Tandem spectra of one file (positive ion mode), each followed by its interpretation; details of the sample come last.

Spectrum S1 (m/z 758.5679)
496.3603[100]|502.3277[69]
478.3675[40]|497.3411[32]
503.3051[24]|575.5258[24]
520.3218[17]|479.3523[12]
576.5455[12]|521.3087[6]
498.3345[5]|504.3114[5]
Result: Ion formula probably C42H81NO8P+. A better scan would help confirm this. Observed at 13.0 min.
Annotated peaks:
  478.3675: C25H53NO5P+
  497.3411: C28H50O5P+
  498.3345: C27H49NO5P+
  502.3277: C26H49NO6P+

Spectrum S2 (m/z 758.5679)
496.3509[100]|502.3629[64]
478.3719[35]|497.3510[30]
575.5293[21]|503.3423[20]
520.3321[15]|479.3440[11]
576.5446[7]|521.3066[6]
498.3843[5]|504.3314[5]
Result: Ion formula probably C42H81NO8P+. A better scan would help confirm this. Observed at 13.1 min.
Annotated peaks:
  502.3629: C27H53NO5P+

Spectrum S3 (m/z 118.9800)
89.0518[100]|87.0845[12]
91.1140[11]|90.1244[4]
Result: Reads as inorganic or metal-containing ion. A better scan would help confirm this. Observed at 13.1 min.

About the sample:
Source: Homo sapiens
Acquired on: LTQ Orbitrap Velos (Thermo Scientific)
Study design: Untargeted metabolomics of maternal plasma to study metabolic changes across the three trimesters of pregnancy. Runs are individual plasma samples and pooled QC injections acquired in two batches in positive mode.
Material: maternal plasma
Dataset: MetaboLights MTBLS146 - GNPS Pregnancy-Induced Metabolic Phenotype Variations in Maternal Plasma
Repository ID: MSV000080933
